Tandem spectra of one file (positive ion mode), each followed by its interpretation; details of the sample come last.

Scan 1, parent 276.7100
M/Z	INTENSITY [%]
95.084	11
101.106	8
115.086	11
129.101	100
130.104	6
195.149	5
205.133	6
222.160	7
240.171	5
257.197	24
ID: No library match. No confident formula. RT = 5.9 min

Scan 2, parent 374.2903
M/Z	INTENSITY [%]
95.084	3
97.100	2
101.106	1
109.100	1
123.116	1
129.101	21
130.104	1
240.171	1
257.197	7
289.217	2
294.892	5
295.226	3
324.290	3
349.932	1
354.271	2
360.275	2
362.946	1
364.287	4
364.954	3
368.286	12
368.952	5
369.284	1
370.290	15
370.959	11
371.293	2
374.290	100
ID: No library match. No confident formula. Small ions: 101.106 C5H13N2+, 97.100 C7H13+. RT = 5.9 min

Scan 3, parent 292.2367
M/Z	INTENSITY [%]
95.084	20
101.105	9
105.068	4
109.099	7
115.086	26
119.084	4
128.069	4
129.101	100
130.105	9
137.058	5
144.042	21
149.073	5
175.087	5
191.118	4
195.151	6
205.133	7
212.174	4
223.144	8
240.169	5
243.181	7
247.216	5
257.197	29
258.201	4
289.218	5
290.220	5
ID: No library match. Candidate ion formulas, none certain: C17H30N3O+, score 0.86. The first would be C17H29N3O as [M+H]+. Under C17H30N3O+: main product ions: 257.197 C17H25N2+, 247.216 C16H27N2+, 212.174 C11H22N3O+, 205.133 C12H17N2O+, 191.118 C11H15N2O+, 144.042 C9H6NO+, 119.084 C9H11+, 115.086 C5H11N2O+, 109.099 C8H13+, 105.068 C8H9+, 101.105 C5H13N2+, 95.084 C7H11+. RT = 6.0 min

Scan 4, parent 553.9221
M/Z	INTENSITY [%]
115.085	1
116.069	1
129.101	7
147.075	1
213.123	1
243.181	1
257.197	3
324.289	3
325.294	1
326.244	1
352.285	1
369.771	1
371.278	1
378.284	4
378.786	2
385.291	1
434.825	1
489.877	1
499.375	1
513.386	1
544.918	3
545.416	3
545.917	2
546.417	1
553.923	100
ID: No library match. No confident formula. Small ions: 116.069 C5H10NO2+, 115.085 C5H11N2O+. RT = 6.1 min

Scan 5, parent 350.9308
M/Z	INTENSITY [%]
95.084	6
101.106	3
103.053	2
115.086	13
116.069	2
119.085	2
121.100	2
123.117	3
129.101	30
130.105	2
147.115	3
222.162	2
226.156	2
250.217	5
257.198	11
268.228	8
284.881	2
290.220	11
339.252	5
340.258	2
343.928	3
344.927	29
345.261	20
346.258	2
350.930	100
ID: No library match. No confident formula. Small ions: 123.117 C9H15+, 116.069 C5H10NO2+, 115.086 C5H11N2O+, 101.106 C5H13N2+. RT = 6.1 min

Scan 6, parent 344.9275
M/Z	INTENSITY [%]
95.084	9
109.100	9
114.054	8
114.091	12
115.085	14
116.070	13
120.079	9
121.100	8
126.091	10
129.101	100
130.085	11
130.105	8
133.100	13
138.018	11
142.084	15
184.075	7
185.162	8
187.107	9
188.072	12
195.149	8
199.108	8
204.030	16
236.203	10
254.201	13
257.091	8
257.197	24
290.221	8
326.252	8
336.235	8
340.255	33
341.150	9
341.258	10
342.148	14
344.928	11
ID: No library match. No confident formula. Small ions: 116.070 C5H10NO2+, 115.085 C5H11N2O+. RT = 6.1 min

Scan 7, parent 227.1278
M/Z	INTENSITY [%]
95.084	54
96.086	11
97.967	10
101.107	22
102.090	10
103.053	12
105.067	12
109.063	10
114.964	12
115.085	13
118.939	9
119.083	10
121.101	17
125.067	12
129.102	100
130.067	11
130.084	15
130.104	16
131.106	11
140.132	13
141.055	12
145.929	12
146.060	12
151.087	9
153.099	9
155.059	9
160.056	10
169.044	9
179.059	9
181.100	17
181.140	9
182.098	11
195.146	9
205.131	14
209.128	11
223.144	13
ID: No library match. No confident formula. Small ions: 121.101 C9H13+, 101.107 C5H13N2+. RT = 6.1 min

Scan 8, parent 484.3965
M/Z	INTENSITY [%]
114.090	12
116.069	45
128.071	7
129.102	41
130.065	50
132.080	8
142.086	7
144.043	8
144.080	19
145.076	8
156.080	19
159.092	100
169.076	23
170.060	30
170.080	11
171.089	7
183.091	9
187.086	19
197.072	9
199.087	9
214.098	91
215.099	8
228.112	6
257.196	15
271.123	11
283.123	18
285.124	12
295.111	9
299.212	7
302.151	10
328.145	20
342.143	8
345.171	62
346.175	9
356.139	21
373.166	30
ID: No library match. No confident formula. Small ions: 116.069 C5H10NO2+. RT = 6.2 min

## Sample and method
Source: Photorhabdus or Xenorhabdus
Instrument: impact
Preparation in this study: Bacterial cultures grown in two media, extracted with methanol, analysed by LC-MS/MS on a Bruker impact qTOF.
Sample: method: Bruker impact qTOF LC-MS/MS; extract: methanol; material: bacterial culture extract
Study: PhotoXeno Thai screen
